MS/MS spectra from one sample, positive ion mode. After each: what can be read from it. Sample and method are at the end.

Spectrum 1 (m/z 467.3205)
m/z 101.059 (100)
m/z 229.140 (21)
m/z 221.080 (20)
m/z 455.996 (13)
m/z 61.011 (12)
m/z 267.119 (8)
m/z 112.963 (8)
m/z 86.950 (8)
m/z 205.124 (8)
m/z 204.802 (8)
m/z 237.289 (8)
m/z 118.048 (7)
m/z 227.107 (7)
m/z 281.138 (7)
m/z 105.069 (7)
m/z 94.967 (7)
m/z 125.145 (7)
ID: Likely formula C23H46O9 ([M+H]+, ion C23H47O9+). This scan alone may not settle the call. tR 8.0 min.
Ranked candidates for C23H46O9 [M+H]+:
- CC(=O)OC(C)COC(C)COC(C)COC(C)COC(C)COC(C)COC(C)CO (in silico), p=9%
- CC(=O)OCC(C)OCC(C)OCC(C)OCC(C)OCC(C)OCC(C)OCC(C)O (in silico), p=3%
- none of these, p=88%
Annotated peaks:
- 221.080 C12H13O4+
- 105.069 C8H9+
- 101.059 C5H9O2+

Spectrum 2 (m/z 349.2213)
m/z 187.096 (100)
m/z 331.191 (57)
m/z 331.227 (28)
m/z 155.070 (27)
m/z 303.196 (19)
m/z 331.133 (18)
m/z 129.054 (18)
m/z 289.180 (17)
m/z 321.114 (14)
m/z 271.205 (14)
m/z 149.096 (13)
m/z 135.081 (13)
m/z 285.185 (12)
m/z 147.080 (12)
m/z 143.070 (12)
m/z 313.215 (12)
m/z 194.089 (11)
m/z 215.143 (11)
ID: Best ion formula, uncertain: C17H33O7+. This ion alone may not settle the call. tR 8.2 min.

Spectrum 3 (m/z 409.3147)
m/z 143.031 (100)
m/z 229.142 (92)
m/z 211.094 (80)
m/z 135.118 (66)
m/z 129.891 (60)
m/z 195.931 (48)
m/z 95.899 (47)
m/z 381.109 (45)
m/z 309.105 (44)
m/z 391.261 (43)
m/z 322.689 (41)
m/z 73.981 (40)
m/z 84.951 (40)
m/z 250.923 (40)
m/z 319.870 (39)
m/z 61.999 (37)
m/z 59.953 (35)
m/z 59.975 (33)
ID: Best ion formula, uncertain: C21H45O7+. This scan alone may not settle the call. tR 8.5 min.

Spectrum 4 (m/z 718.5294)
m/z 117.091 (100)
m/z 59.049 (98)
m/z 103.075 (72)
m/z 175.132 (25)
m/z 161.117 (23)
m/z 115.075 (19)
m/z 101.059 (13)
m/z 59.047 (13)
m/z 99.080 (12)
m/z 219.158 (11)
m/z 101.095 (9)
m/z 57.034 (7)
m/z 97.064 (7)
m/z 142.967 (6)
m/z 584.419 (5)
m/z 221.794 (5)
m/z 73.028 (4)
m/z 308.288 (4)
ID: Likely formula C35H72O13 ([M+NH4]+, ion C35H76NO13+). Likely class: Organooxygen compounds. tR 8.7 min.
Annotated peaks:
- 219.158 C11H23O4+
- 175.132 C9H19O3+
- 161.117 C8H17O3+
- 117.091 C6H13O2+
- 115.075 C6H11O2+
- 103.075 C5H11O2+
- 101.095 C6H13O+
- 101.059 C5H9O2+
- 99.080 C6H11O+
- 97.064 C6H9O+
- 73.028 C3H5O2+
- 59.049 C3H7O+
- 57.034 C3H5O+

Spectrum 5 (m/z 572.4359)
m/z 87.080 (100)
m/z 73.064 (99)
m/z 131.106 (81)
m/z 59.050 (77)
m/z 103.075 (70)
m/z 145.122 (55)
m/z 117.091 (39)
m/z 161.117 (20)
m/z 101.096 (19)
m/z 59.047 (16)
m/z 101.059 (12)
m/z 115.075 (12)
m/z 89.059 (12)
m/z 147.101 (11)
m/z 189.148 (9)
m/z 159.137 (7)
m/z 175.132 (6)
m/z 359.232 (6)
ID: Likely formula C28H58O10 ([M+NH4]+, ion C28H62NO10+). Likely class: Organooxygen compounds. tR 8.9 min.
Annotated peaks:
- 189.148 C10H21O3+
- 175.132 C9H19O3+
- 161.117 C8H17O3+
- 159.137 C9H19O2+
- 147.101 C7H15O3+
- 145.122 C8H17O2+
- 131.106 C7H15O2+
- 117.091 C6H13O2+
- 115.075 C6H11O2+
- 103.075 C5H11O2+
- 101.096 C6H13O+
- 101.059 C5H9O2+
- 89.059 C4H9O2+
- 87.080 C5H11O+
- 73.064 C4H9O+
- 59.050 C3H7O+

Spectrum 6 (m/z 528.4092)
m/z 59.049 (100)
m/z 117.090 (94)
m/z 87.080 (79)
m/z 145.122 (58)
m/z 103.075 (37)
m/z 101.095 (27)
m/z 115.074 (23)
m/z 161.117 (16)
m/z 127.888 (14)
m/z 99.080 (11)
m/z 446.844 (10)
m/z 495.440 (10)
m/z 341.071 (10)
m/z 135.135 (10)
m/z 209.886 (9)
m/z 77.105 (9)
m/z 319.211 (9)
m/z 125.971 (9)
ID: Best ion formula, uncertain: C26H58NO9+. tR 8.9 min.
Annotated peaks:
- 161.117 C8H17O3+
- 145.122 C8H17O2+
- 117.090 C6H13O2+
- 115.074 C6H11O2+
- 103.075 C5H11O2+
- 101.095 C6H13O+
- 99.080 C6H11O+
- 87.080 C5H11O+
- 59.049 C3H7O+

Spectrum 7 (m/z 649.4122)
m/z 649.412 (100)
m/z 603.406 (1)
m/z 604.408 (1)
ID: Likely formula C31H62O12 ([M+Na]+, ion C31H62NaO12+). This ion alone may not settle the call. tR 9.1 min.
Annotated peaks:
- 649.412 C31H62NaO12+ precursor
- 603.406 C30H60NaO10+ (CH2O2 lost)

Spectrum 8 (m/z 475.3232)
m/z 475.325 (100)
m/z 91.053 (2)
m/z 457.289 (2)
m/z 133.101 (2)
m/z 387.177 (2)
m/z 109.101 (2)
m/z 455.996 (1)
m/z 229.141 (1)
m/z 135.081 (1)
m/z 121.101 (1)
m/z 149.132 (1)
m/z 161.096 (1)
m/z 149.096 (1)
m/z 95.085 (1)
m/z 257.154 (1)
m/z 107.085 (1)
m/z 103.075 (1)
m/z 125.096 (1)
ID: [M+Na]+ of C23H48O8; best candidate, uncertain: CCCCCCCCCOCCOCCOCCOCCOCCOCCOCCO. Likely class: Organooxygen compounds. This ion alone may not settle the call. tR 9.1 min.
Annotated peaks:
- 475.325 C23H48NaO8+ precursor
- 161.096 C11H13O+
- 149.132 C11H17+
- 149.096 C10H13O+
- 135.081 C9H11O+
- 133.101 C10H13+
- 125.096 C8H13O+
- 121.101 C9H13+
- 109.101 C8H13+
- 107.085 C8H11+
- 103.075 C5H11O2+
- 95.085 C7H11+
- 91.053 C7H7+

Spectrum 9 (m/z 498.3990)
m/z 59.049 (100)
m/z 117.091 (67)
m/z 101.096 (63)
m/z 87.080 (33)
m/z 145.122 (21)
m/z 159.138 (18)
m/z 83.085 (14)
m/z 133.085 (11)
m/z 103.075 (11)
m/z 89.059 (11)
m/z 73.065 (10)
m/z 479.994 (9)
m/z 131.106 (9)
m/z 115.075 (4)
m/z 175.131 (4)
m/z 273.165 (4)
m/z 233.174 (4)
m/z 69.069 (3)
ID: Best ion formula, uncertain: C25H56NO8+. This scan alone may not settle the call. tR 9.8 min.
Ranked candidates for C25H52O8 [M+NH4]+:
- CCCCCCCCCCCOCCOCCOCCOCCOCCOCCOCCO, p=24%
- CCCCCCCCCCCCOCC(O)COCCOCCOCCOCCOCCO, p=5%
- none of these, p=71%
Annotated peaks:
- 159.138 C9H19O2+
- 145.122 C8H17O2+
- 133.085 C6H13O3+
- 131.106 C7H15O2+
- 117.091 C6H13O2+
- 103.075 C5H11O2+
- 101.096 C6H13O+
- 89.059 C4H9O2+
- 87.080 C5H11O+
- 83.085 C6H11+
- 73.065 C4H9O+
- 59.049 C3H7O+

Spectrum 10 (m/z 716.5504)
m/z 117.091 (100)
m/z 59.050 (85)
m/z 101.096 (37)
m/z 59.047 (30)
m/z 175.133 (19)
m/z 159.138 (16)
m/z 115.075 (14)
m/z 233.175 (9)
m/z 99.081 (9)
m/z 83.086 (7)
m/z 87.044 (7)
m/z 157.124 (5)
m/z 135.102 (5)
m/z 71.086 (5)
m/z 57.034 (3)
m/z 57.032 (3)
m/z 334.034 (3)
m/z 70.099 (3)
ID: By mass alone: 117.091 C6H13O2+, 115.075 C6H11O2+, 101.096 C6H13O+, 99.081 C6H11O+. tR 10.2 min.

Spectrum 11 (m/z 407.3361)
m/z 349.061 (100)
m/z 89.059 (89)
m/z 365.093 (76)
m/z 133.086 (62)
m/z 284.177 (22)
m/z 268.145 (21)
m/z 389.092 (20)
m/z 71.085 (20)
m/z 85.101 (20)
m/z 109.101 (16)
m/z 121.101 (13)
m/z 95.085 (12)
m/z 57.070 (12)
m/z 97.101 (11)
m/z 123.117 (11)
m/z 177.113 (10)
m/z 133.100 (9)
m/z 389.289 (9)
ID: Ion formula C22H47O6+; adduct and structure open. Likely class: Organooxygen compounds. tR 10.2 min.
Annotated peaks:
- 133.100 C10H13+
- 123.117 C9H15+
- 121.101 C9H13+
- 109.101 C8H13+
- 97.101 C7H13+
- 95.085 C7H11+
- 85.101 C6H13+
- 71.085 C5H11+
- 57.070 C4H9+

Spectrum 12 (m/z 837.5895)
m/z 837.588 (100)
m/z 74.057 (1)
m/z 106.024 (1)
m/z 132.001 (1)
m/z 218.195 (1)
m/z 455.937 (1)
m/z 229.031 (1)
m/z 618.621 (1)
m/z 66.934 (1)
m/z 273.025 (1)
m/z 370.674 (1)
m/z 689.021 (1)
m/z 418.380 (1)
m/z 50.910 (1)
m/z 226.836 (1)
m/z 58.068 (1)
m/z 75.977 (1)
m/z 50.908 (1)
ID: Best ion formula, uncertain: C42H86NaO14+. This ion alone may not settle the call. tR 10.5 min.

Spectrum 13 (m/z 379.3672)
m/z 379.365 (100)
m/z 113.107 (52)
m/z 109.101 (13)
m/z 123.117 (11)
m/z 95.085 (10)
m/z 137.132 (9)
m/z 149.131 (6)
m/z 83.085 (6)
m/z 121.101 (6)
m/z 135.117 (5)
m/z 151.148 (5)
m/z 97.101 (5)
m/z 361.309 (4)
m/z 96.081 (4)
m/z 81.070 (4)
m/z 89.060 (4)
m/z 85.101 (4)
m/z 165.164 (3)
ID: Formula candidates: C24H47N2O+ 0.64. Top candidate: [M+H]+ of C24H46N2O. Assuming C24H47N2O+: fragment formulas: 165.164 C12H21+, 151.148 C11H19+, 149.131 C11H17+, 137.132 C10H17+, 135.117 C10H15+, 123.117 C9H15+, 121.101 C9H13+, 113.107 C6H13N2+, 109.101 C8H13+, 97.101 C7H13+, 96.081 C6H10N+, 95.085 C7H11+, 85.101 C6H13+, 83.085 C6H11+, 81.070 C6H9+. tR 11.0 min.

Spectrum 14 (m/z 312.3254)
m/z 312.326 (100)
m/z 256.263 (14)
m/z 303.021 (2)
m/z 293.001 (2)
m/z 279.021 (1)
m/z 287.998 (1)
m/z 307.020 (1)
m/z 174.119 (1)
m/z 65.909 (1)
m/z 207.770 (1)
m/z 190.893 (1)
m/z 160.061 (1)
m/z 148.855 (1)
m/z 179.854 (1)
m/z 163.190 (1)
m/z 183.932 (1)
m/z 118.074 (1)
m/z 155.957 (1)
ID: Best ion formula, uncertain: C20H42NO+. tR 11.1 min.
Annotated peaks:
- 312.326 C20H42NO+ precursor
- 256.263 C16H34NO+ (C4H8 lost)

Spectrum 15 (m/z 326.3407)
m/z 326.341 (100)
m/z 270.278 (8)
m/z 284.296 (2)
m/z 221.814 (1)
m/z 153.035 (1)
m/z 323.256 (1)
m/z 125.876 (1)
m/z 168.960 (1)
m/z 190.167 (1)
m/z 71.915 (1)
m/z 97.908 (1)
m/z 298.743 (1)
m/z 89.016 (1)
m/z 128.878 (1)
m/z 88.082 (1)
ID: Best ion formula, uncertain: C21H44NO+. This scan alone may not settle the call. tR 11.4 min.
Annotated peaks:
- 326.341 C21H44NO+ precursor
- 270.278 C17H36NO+ (C4H8 lost)

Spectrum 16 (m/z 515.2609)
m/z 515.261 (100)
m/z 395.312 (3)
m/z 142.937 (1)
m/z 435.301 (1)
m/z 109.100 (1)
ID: Best ion formula, uncertain: C27H40NaO8+. This ion alone may not settle the call. tR 11.5 min.

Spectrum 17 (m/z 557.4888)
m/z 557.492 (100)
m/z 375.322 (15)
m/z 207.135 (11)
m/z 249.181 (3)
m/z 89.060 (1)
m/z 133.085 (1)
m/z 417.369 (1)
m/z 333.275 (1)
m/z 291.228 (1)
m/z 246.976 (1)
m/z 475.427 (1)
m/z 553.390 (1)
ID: By mass alone: 133.085 C6H13O3+, 89.060 C4H9O2+. Formula candidates: C35H66NaO3+ 0.11. tR 11.8 min.

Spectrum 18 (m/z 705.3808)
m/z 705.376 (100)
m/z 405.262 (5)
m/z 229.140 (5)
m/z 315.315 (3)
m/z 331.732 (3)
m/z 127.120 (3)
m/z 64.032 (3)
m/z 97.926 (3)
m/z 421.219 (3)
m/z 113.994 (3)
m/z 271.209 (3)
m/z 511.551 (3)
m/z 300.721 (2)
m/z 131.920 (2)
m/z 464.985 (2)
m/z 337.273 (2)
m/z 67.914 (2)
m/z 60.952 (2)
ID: Best ion formula, uncertain: C36H58NaO12+. tR 11.8 min.

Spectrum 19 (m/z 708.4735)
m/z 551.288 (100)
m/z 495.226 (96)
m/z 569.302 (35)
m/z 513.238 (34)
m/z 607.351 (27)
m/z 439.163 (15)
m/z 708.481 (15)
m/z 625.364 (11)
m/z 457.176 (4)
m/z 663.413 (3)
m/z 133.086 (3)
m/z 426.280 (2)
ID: Best ion formula, uncertain: C38H68NaO10+. What was isolated is the M+1 isotope of that ion. tR 11.9 min.

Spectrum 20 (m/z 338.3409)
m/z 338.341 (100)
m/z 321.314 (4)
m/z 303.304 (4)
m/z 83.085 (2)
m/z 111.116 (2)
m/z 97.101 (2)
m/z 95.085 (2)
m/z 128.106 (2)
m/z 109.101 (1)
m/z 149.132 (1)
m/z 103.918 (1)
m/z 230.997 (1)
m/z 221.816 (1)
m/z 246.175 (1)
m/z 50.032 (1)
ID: A weak lead: FA 22:1 amide, C22H43NO, [M+H]+. tR 12.0 min.
Annotated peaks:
- 338.341 C22H44NO+ precursor
- 321.314 C22H41O+ (NH3 lost)
- 303.304 C22H39+ (H2O + NH3 lost)
- 149.132 C11H17+
- 128.106 C7H14NO+
- 111.116 C8H15+
- 109.101 C8H13+
- 97.101 C7H13+
- 95.085 C7H11+
- 83.085 C6H11+

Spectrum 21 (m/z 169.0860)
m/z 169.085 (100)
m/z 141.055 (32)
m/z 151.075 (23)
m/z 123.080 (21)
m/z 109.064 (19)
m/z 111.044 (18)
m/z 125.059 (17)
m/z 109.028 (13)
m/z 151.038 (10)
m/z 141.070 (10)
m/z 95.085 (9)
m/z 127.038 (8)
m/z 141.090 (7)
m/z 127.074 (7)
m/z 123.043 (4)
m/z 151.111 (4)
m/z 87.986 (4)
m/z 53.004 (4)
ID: Likely formula C9H12O3 ([M+H]+, ion C9H13O3+). tR 16.0 min.
Ranked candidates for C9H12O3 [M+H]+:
- 3-methyl-2-(3-oxobutyl)-2H-furan-5-one, CC(=O)CCC1OC(=O)C=C1C, p=10%
- 3,5-dimethyl-5-(2-oxopropyl)furan-2-one, CC(=O)CC1(C)C=C(C)C(=O)O1, p=4%
- 8-oxaspiro[4.5]decane-7,9-dione, O=C1CC2(CCCC2)CC(=O)O1, p=3%
- none of these, p=83%
Annotated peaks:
- 169.085 C9H13O3+ precursor
- 151.075 C9H11O2+ (H2O lost)
- 141.090 C8H13O2+ (CO lost)
- 141.055 C7H9O3+ (C2H4 lost)
- 127.074 C7H11O2+ (C2H2O lost)
- 127.038 C6H7O3+ (C3H6 lost)
- 125.059 C7H9O2+ (C2H4O lost)
- 123.080 C8H11O+ (CH2O2 lost)
- 123.043 C7H7O2+ (C2H6O lost)
- 111.044 C6H7O2+ (C3H6O lost)
- 109.064 C7H9O+ (C2H4O2 lost)
- 109.028 C6H5O2+ (C3H8O lost)
- 95.085 C7H11+ (C2H2O3 lost)

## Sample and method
Source given for the study: environmental samples
MS platform: LTQ Orbitrap Elite
Study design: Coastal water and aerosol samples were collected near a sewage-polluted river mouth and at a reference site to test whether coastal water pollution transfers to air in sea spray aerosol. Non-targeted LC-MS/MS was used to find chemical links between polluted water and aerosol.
Material: sea spray aerosol on filter
Dataset: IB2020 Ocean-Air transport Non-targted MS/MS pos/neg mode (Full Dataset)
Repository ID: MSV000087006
